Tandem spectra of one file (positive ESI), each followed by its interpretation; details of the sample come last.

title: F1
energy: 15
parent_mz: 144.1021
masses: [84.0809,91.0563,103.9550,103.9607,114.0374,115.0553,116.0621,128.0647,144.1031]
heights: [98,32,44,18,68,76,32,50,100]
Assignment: Ion formula probably C7H14NO2+. Much of the strong signal is not assigned to this ion. The spectrum may be mixed. Observed at 9.5 min.

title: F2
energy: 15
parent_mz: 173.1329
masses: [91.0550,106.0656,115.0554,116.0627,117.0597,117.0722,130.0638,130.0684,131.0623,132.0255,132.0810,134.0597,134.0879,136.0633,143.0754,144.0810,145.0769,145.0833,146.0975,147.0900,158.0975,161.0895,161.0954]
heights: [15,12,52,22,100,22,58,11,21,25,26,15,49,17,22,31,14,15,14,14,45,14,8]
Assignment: Ion formula probably C13H17+. This scan alone may not settle the call. Much of the strong signal is not assigned to this ion. Observed at 9.7 min.

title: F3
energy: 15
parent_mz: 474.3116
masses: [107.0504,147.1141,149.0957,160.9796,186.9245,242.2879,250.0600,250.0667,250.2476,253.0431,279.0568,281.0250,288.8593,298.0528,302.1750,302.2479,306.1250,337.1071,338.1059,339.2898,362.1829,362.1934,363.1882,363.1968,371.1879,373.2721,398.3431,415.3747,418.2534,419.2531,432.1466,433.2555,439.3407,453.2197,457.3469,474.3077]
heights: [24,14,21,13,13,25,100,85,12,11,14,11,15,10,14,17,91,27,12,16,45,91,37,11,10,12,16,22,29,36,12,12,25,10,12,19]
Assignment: Losses from the precursor: C4H8 to 418.2534. Formula: undetermined. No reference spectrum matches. Observed at 9.8 min.

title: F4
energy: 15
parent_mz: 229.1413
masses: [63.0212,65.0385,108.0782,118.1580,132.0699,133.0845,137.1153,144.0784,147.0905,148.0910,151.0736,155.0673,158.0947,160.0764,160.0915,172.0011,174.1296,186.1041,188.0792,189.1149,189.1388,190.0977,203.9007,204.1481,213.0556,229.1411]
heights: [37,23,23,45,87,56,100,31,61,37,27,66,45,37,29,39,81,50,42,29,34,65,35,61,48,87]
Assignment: Formula: undetermined. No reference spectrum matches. Observed at 9.9 min.

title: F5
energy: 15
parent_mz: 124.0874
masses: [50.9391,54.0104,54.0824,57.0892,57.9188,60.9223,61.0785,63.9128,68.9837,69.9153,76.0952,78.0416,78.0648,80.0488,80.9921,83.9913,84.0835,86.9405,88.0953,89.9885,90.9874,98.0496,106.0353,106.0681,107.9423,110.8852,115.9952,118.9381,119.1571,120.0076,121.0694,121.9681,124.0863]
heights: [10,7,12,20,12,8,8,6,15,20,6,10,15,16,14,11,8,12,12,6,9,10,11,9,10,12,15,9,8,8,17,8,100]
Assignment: Ion formula probably C6H10N3+. This scan alone may not settle the call. Much of the strong signal is not assigned to this ion. Observed at 10.1 min.

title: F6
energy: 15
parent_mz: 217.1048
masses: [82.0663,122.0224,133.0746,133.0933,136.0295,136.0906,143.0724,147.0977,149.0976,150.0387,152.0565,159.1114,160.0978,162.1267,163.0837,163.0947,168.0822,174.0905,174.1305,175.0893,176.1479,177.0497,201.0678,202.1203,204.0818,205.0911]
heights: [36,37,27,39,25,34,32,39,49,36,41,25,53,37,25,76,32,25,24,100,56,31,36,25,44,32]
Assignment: Formula: undetermined. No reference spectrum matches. Observed at 10.2 min.

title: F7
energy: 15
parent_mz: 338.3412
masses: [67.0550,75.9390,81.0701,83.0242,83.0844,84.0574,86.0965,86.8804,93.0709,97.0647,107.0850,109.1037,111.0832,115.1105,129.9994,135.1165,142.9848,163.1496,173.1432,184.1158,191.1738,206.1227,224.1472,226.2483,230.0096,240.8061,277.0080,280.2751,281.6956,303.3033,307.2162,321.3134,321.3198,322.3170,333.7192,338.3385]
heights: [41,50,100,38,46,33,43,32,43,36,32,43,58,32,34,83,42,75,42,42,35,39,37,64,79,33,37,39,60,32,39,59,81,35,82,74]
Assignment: Ion formula probably C22H44NO+. Much of the strong signal is not assigned to this ion. Observed at 10.3 min.

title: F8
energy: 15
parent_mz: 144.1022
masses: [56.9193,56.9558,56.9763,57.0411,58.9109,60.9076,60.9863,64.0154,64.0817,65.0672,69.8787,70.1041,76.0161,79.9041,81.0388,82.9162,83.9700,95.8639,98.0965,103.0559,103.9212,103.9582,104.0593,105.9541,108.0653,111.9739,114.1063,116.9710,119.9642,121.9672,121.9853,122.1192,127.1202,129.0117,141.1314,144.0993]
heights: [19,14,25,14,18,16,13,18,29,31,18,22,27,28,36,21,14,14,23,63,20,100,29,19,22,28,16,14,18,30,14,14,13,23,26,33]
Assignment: Losses from the precursor: CH2O2 to 98.0965. Formula: undetermined. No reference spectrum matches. Observed at 10.7 min.

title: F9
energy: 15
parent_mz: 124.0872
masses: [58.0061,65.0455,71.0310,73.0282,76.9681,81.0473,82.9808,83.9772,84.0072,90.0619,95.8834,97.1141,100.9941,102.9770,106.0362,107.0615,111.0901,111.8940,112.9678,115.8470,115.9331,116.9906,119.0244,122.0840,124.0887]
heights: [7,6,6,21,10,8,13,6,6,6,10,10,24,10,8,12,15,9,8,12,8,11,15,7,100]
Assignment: Losses from the precursor: NH3 to 107.0615. Formula: undetermined. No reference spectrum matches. Observed at 10.7 min.

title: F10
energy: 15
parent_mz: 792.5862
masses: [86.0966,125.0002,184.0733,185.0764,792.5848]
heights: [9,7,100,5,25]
ann: ["C5H12N+","C2H6O4P+","C5H15NO4P+",null,"C46H83NO7P+ precursor"]
Assignment: Likely the lipid PC O-38:6 (C46H82NO7P, [M+H]+). Estimated probability 0.88. Observed at 11.3 min.

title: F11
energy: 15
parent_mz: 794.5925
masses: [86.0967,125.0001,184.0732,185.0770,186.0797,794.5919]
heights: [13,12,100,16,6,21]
ann: ["C5H12N+","C2H6O4P+","C5H15NO4P+",null,null,"C42H85NO10P+ precursor"]
Assignment: Tentatively the lipid PC 34:0;O2 (C42H84NO10P, [M+H]+). This scan alone may not settle the call. Estimated probability 0.57. Observed at 11.4 min.

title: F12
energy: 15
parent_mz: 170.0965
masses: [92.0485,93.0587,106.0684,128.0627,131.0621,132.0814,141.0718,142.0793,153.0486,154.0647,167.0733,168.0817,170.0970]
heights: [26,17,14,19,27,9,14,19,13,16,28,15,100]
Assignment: Ion formula C12H12N+; adduct and structure open. This scan alone may not settle the call. Observed at 11.5 min.

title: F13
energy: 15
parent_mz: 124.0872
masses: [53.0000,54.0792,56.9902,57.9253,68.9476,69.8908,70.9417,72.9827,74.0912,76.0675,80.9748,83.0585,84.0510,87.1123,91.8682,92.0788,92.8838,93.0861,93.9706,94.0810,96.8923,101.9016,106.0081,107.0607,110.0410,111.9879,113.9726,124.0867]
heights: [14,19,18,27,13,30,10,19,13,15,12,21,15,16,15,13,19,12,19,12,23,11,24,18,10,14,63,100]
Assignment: Ion formula C6H10N3+; adduct and structure open. This scan alone may not settle the call. Much of the strong signal is not assigned to this ion. Observed at 11.5 min.

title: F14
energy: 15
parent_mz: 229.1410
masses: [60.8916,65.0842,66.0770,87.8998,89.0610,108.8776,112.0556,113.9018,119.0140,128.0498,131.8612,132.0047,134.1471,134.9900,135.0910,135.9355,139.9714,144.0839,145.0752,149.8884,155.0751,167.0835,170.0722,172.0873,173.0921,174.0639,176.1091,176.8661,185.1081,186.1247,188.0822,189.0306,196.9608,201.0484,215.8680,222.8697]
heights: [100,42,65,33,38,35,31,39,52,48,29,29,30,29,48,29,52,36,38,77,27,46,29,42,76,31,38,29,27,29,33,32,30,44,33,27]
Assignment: Formula: undetermined. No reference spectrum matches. Observed at 12.0 min.

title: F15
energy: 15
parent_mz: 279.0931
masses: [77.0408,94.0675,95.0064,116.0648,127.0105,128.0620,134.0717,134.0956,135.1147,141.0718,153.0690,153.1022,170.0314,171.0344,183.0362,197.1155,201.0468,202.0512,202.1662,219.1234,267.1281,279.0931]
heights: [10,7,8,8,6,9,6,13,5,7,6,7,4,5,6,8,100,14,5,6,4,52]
ann: [null,null,null,null,null,null,null,null,null,null,null,null,null,null,null,null,"C12H10OP+ (piece *P(=O)(c1ccccc1)c1ccccc1)",null,null,null,null,"C18H16OP+ precursor"]
Assignment: [M+H]+ of C18H15OP, probably Triphenylphosphine oxide, O=P(c1ccccc1)(c1ccccc1)c1ccccc1. Estimated probability 0.80. Observed at 12.1 min.
Ranked candidates for C18H15OP [M+H]+: Triphenylphosphine oxide, O=P(c1ccccc1)(c1ccccc1)c1ccccc1 (0.80); something else (0.20)

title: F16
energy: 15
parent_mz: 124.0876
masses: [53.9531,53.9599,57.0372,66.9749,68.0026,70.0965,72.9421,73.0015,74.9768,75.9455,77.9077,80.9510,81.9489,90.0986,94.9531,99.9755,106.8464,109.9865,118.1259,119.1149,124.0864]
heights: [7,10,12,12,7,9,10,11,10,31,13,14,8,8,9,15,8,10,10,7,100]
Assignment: Ion formula probably C6H10N3+. This scan alone may not settle the call. Much of the strong signal is not assigned to this ion. Observed at 12.6 min.

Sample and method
MS platform: Waters SYNAPT G2-S
